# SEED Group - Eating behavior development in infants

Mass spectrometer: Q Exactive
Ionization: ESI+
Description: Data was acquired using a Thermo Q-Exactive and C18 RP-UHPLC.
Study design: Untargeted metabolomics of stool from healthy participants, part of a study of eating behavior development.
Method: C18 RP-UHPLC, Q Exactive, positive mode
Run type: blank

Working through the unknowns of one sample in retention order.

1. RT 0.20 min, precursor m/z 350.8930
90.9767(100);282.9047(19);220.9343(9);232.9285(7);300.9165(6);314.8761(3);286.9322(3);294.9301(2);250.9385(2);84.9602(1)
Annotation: Reads as inorganic or metal-containing ion. (p = 0.80)

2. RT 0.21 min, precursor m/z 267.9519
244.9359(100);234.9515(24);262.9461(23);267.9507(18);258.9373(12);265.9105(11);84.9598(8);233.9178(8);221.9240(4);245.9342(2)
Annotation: Reads as inorganic or metal-containing ion. (p = 0.80)

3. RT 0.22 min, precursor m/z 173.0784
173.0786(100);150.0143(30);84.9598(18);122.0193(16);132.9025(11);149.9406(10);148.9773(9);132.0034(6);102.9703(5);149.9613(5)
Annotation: Ion formula probably C6H14NaO4+. Another ion of the same compound would help confirm this.

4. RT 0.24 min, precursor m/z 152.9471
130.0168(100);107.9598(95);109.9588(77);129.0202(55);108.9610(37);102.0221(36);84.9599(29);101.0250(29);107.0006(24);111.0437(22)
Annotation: Unassigned.

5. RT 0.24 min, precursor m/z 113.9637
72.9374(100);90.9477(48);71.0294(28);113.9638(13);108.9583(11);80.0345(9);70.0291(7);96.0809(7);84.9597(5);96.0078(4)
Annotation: Probably not a sample metabolite as such: iron adduct ion, FeC2H4NO+. (p = 0.97)

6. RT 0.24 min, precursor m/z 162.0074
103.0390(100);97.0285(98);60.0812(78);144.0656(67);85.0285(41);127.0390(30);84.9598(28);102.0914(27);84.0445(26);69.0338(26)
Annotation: Reads as inorganic or metal-containing ion. A better scan would help confirm this. (p = 0.78)

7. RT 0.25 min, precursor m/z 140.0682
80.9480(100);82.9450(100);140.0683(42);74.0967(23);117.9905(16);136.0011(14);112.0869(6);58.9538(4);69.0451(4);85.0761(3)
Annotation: Not annotated.

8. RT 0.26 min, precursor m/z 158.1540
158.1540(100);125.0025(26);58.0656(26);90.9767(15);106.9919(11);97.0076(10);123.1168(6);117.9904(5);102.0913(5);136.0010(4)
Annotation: Likely formula C9H19NO ([M+H]+, ion C9H20NO+).

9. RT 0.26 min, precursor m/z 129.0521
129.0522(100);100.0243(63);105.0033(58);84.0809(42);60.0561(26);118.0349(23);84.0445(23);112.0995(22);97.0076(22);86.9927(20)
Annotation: Low-mass fragments fit 84.0445 C4H6NO+. Possible markers: 84.0445 (glutamate or glutamine fragment).

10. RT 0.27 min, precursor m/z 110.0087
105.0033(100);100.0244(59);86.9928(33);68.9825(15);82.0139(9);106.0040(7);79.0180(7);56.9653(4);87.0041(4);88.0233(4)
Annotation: Probably not a sample metabolite as such: magnesium adduct ion, MgC3H4NO2+. (p = 0.96)

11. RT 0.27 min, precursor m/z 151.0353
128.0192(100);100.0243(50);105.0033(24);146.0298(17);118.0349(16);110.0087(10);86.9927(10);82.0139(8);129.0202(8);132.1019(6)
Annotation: Probably not a sample metabolite as such: magnesium adduct ion, MgC5H7N2O2+. (p = 0.79)

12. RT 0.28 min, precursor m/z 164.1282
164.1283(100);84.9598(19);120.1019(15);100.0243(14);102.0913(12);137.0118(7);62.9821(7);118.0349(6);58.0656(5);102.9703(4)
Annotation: Likely formula C7H18NO3 ([M]+, ion C7H18NO3+).

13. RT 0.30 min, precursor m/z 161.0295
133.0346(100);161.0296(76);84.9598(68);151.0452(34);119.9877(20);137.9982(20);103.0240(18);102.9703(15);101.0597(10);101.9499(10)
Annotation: Probably not a sample metabolite as such: magnesium adduct ion, MgC4H9O5+. A better scan would help confirm this. (p = 0.92)

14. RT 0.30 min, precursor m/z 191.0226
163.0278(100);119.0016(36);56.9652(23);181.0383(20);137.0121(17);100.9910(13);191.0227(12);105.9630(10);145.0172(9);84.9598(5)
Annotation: Probably not a sample metabolite as such: calcium adduct ion, CaC5H11O5+. (p = 0.94)

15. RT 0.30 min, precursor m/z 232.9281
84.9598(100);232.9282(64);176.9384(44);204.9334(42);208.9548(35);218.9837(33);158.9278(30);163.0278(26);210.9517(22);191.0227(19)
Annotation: Reads as inorganic or metal-containing ion. (p = 0.80)

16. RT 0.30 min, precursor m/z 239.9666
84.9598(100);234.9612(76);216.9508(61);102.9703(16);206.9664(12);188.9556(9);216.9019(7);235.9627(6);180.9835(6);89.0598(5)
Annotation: Reads as inorganic or metal-containing ion. (p = 0.80)

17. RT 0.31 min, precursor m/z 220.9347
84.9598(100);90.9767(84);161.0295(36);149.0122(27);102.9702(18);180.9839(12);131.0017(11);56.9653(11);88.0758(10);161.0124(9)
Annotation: Reads as inorganic or metal-containing ion. A better scan would help confirm this. (p = 0.78)

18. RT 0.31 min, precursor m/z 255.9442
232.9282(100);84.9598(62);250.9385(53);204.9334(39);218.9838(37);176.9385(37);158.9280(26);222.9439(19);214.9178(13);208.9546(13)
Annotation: Reads as inorganic or metal-containing ion. (p = 0.80)

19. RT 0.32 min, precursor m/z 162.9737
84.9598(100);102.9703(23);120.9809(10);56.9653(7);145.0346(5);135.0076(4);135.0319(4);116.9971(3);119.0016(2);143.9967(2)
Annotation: Reads as inorganic or metal-containing ion. (p = 0.80)

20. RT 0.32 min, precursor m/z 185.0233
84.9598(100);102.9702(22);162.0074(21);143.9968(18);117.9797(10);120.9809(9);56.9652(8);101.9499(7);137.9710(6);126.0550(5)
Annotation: Probably not a sample metabolite as such: calcium adduct ion, CaC5H9N2O3+. (p = 0.93)

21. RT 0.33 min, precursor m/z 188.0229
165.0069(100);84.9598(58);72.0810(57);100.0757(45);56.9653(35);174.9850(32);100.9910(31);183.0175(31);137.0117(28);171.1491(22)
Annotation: Unassigned.

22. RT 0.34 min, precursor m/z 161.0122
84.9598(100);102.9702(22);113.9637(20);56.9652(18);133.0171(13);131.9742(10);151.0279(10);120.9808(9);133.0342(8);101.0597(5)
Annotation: Probably not a sample metabolite as such: calcium adduct ion, CaC4H9O4+. (p = 0.79)

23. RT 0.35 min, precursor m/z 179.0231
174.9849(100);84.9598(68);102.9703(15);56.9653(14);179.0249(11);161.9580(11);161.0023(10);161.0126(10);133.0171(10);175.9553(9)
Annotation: Probably not a sample metabolite as such: calcium adduct ion, CaC4H11O5+. A better scan would help confirm this. (p = 0.87)

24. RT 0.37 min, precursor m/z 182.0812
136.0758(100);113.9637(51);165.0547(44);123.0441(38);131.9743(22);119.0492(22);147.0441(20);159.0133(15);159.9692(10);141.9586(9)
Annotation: Tentatively Tyrosine, NC(Cc1ccc(O)cc1)C(=O)O (C9H11NO3, [M+H]+). Class: Carboxylic acids and derivatives. (p = 0.69).
Peak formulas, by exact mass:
  165.0547 C9H9O3+
  147.0441 C9H7O2+
  136.0758 C8H10NO+
  123.0441 C7H7O2+
  119.0492 C8H7O+
Chance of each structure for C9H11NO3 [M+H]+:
  0.69 Tyrosine, NC(Cc1ccc(O)cc1)C(=O)O
  0.31 none of these

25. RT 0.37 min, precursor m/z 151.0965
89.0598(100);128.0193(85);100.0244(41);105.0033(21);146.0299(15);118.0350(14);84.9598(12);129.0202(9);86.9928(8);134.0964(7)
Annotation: Likely Triethylene glycol, OCCOCCOCCO (C6H14O4, [M+H]+). Some main peaks are unassigned, so the spectrum may be mixed.

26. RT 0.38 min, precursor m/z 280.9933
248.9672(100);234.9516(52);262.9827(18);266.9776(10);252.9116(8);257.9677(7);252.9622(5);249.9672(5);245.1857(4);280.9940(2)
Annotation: Reads as inorganic or metal-containing ion. (p = 0.80)

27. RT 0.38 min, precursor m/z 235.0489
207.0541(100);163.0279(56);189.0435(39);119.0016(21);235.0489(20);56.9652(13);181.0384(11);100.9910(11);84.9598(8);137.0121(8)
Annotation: Reads as metal adduct ion. (p = 0.90)

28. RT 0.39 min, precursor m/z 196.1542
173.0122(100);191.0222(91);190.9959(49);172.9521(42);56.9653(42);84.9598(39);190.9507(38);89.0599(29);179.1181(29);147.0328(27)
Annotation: Ion formula probably C8H22NO4+. A better scan would help confirm this. Some main peaks are unassigned, so the spectrum may be mixed.

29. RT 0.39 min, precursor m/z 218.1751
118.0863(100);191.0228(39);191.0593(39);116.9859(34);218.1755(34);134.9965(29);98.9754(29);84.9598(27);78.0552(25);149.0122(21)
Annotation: Ion formula probably C11H24NO3+. This spectrum alone may not be enough to confirm it. Some main peaks are unassigned, so the spectrum may be mixed.

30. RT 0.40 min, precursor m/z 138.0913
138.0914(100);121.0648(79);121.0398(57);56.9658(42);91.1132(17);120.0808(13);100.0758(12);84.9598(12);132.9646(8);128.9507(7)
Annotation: Likely formula C8H11NO ([M+H]+, ion C8H12NO+).
